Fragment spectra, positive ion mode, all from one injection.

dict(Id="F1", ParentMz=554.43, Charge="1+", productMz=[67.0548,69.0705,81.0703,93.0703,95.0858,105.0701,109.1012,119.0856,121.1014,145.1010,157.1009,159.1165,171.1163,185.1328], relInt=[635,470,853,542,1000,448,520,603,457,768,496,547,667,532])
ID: Low-mass fragments fit 159.1165 C12H15+, 157.1009 C12H13+, 145.1010 C11H13+, 121.1014 C9H13+, 119.0856 C9H11+, 109.1012 C8H13+, 105.0701 C8H9+, 95.0858 C7H11+, 93.0703 C7H9+, 81.0703 C6H9+, 69.0705 C5H9+, 67.0548 C5H7+. Elutes at 320 s.

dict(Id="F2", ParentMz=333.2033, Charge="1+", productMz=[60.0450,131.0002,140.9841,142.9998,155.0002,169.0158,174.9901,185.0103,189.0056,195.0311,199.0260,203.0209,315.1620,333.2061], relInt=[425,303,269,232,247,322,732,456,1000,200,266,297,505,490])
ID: Low-mass fragments fit 60.0450 C2H6NO+. Elutes at 323 s.

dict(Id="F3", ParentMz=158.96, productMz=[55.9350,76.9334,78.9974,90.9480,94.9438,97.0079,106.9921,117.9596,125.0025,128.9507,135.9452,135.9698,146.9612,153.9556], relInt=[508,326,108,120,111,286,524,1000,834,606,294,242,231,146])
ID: Likely calcium adduct ion: CaC4H2NO2Na+. (p = 0.69). Elutes at 311 s.

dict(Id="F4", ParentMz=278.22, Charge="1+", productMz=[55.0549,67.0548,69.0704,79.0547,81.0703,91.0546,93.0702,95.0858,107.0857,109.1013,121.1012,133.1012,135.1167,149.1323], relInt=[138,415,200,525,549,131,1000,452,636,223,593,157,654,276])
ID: Best ion formula, uncertain: C18H29O2+. What was isolated is the M+1 isotope of that ion. (p = 0.84). Elutes at 327 s.

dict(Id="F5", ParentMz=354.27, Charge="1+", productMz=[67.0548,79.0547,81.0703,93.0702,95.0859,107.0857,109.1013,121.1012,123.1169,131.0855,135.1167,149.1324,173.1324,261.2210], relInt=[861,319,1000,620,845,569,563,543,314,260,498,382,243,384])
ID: Low-mass fragments fit 149.1324 C11H17+, 135.1167 C10H15+, 131.0855 C10H11+, 123.1169 C9H15+, 121.1012 C9H13+, 109.1013 C8H13+, 107.0857 C8H11+, 95.0859 C7H11+, 93.0702 C7H9+, 81.0703 C6H9+, 79.0547 C6H7+, 67.0548 C5H7+. Elutes at 315 s.

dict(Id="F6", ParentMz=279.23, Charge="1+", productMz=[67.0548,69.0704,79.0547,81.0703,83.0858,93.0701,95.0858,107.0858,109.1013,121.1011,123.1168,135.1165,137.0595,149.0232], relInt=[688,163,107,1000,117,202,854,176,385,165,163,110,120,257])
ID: Low-mass fragments fit 135.1165 C10H15+, 123.1168 C9H15+, 121.1011 C9H13+, 109.1013 C8H13+, 83.0858 C6H11+, 79.0547 C6H7+, 69.0704 C5H9+, 67.0548 C5H7+. Elutes at 313 s.

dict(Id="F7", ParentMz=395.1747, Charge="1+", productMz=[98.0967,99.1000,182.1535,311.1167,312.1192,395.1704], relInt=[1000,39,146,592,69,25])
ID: Low-mass fragments fit 98.0967 C6H12N+. Elutes at 309 s.

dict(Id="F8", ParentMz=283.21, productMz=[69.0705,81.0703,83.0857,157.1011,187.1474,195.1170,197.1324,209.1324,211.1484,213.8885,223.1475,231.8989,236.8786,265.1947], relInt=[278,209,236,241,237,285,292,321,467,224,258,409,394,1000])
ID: Low-mass fragments fit 83.0857 C6H11+, 81.0703 C6H9+, 69.0705 C5H9+. Elutes at 306 s.

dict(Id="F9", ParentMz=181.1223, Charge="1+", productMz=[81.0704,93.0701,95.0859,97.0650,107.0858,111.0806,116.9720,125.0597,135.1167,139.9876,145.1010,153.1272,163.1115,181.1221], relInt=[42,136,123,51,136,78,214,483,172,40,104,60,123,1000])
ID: Low-mass fragments fit 135.1167 C10H15+, 125.0597 C7H9O2+, 111.0806 C7H11O+, 107.0858 C8H11+, 97.0650 C6H9O+, 95.0859 C7H11+, 93.0701 C7H9+, 81.0704 C6H9+. Elutes at 305 s.

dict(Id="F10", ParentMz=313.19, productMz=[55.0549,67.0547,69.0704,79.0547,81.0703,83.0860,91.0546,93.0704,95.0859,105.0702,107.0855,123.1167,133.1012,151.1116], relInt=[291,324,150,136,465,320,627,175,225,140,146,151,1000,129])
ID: Low-mass fragments fit 151.1116 C10H15O+, 133.1012 C10H13+, 123.1167 C9H15+, 107.0855 C8H11+, 105.0702 C8H9+, 95.0859 C7H11+, 93.0704 C7H9+, 91.0546 C7H7+, 83.0860 C6H11+, 81.0703 C6H9+, 79.0547 C6H7+, 69.0704 C5H9+, 67.0547 C5H7+. Elutes at 309 s.

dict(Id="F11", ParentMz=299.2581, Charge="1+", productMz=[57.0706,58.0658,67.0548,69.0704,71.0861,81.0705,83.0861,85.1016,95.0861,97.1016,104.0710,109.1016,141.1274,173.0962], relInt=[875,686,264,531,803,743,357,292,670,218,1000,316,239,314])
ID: Low-mass fragments fit 141.1274 C9H17O+, 109.1016 C8H13+, 97.1016 C7H13+, 95.0861 C7H11+, 85.1016 C6H13+, 83.0861 C6H11+, 81.0705 C6H9+, 71.0861 C5H11+, 69.0704 C5H9+, 67.0548 C5H7+. Elutes at 323 s.

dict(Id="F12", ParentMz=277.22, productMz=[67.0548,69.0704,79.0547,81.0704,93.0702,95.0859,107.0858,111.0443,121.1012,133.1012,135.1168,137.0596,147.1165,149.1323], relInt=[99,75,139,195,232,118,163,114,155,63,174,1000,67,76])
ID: Low-mass fragments fit 69.0704 C5H9+, 67.0548 C5H7+. Elutes at 314 s.

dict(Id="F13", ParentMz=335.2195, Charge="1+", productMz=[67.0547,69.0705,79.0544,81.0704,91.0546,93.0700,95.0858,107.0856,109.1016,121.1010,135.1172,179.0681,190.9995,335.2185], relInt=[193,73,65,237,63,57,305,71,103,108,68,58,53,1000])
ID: Low-mass fragments fit 135.1172 C10H15+, 121.1010 C9H13+, 109.1016 C8H13+, 107.0856 C8H11+, 95.0858 C7H11+, 93.0700 C7H9+, 91.0546 C7H7+, 81.0704 C6H9+, 79.0544 C6H7+, 69.0705 C5H9+, 67.0547 C5H7+. Elutes at 306 s.

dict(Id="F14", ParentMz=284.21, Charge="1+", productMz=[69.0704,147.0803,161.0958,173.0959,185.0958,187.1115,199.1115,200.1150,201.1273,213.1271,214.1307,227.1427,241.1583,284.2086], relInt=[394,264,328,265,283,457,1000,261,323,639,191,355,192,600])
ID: Low-mass fragments fit 69.0704 C5H9+. Elutes at 312 s.

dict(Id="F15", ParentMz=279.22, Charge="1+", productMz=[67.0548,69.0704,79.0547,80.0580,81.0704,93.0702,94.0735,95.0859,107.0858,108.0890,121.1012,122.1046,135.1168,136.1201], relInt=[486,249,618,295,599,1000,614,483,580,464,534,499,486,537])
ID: Low-mass fragments fit 79.0547 C6H7+, 69.0704 C5H9+, 67.0548 C5H7+. Elutes at 319 s.

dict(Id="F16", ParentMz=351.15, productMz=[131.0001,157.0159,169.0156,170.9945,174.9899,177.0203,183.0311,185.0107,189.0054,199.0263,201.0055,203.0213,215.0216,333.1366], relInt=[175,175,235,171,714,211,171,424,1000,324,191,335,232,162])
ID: Likely nickel adduct ion: NiC15H33O3S+. (p = 0.80). Elutes at 318 s.

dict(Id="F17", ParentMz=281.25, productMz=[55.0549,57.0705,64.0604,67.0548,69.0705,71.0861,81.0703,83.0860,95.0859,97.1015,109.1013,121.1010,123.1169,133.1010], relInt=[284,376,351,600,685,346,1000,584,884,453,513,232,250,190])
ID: Low-mass fragments fit 81.0703 C6H9+, 71.0861 C5H11+, 69.0705 C5H9+, 67.0548 C5H7+, 57.0705 C4H9+. Elutes at 326 s.

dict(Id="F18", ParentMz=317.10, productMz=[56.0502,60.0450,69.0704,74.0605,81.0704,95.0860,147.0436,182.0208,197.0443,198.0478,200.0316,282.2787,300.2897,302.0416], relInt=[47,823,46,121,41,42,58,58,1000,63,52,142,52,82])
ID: Low-mass fragments fit 74.0605 C3H8NO+, 60.0450 C2H6NO+. Elutes at 310 s.

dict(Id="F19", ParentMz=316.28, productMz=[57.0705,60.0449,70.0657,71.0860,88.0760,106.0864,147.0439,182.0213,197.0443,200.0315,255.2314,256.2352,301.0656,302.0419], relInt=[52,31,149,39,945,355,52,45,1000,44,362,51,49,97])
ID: Low-mass fragments fit 106.0864 C4H12NO2+, 88.0760 C4H10NO+, 70.0657 C4H8N+, 57.0705 C4H9+. Elutes at 318 s.

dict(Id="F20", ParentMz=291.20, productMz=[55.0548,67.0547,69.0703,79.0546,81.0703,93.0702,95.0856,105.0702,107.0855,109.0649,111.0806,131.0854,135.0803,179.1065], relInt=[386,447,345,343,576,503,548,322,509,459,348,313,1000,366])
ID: Low-mass fragments fit 81.0703 C6H9+, 79.0546 C6H7+, 69.0703 C5H9+, 67.0547 C5H7+, 55.0548 C4H7+. Elutes at 311 s.

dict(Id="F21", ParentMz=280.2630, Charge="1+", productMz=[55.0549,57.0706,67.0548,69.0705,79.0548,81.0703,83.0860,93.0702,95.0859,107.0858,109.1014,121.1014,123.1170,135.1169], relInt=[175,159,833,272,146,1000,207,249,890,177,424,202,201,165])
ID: Low-mass fragments fit 135.1169 C10H15+, 123.1170 C9H15+, 121.1014 C9H13+, 109.1014 C8H13+, 107.0858 C8H11+, 95.0859 C7H11+, 93.0702 C7H9+, 83.0860 C6H11+, 81.0703 C6H9+, 79.0548 C6H7+, 69.0705 C5H9+, 67.0548 C5H7+. Elutes at 320 s.

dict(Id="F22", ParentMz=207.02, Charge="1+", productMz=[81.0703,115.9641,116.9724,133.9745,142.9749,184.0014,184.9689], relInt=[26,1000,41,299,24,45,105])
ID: Reads as inorganic or metal-containing ion. A better scan would help confirm this. (p = 0.78). Elutes at 310 s.

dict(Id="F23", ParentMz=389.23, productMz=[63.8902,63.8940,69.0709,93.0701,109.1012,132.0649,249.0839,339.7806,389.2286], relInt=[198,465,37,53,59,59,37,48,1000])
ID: Low-mass fragments fit 109.1012 C8H13+, 93.0701 C7H9+. Elutes at 312 s.

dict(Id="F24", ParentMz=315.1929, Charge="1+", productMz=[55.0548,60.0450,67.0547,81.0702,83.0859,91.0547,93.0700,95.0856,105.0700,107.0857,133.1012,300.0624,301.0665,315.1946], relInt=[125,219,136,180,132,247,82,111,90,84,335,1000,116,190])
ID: Low-mass fragments fit 133.1012 C10H13+, 107.0857 C8H11+, 105.0700 C8H9+, 95.0856 C7H11+, 93.0700 C7H9+, 91.0547 C7H7+, 83.0859 C6H11+, 81.0702 C6H9+, 67.0547 C5H7+, 60.0450 C2H6NO+, 55.0548 C4H7+. Elutes at 308 s.

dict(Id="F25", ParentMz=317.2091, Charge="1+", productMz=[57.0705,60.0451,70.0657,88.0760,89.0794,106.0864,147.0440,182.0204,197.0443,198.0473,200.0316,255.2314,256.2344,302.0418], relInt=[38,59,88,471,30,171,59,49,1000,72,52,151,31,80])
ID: Low-mass fragments fit 106.0864 C4H12NO2+, 88.0760 C4H10NO+, 70.0657 C4H8N+, 60.0451 C2H6NO+. Elutes at 318 s.

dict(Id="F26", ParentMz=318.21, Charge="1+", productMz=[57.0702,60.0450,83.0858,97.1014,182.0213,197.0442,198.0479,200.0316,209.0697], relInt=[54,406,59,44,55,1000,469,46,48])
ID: Low-mass fragments fit 83.0858 C6H11+, 60.0450 C2H6NO+, 57.0702 C4H9+. Elutes at 322 s.

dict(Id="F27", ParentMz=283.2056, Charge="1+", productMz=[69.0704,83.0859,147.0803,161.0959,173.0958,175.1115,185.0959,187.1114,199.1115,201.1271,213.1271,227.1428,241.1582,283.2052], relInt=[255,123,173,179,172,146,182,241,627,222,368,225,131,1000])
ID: Low-mass fragments fit 83.0859 C6H11+, 69.0704 C5H9+. Elutes at 311 s.

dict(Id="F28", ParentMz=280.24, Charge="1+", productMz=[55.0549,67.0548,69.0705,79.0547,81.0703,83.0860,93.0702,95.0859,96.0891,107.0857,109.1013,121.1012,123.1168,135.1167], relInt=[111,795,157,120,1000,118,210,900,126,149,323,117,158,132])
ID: Low-mass fragments fit 135.1167 C10H15+, 123.1168 C9H15+, 121.1012 C9H13+, 109.1013 C8H13+, 107.0857 C8H11+, 95.0859 C7H11+, 93.0702 C7H9+, 83.0860 C6H11+, 81.0703 C6H9+, 79.0547 C6H7+, 69.0705 C5H9+, 67.0548 C5H7+. Elutes at 322 s.

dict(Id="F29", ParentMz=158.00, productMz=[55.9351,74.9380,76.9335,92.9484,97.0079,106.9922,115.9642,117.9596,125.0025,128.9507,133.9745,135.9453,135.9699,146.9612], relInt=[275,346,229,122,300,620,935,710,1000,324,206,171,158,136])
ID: Reads as inorganic or metal-containing ion. A better scan would help confirm this. (p = 0.78). Elutes at 326 s.

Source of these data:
Sample origin: Euphorbiaceae
Acquired on: Q-Exactive Plus
Preparation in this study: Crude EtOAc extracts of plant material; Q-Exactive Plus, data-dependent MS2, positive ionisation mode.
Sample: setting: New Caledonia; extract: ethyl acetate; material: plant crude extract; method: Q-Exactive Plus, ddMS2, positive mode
Title: New Caledonian Euphorbiaceae part1
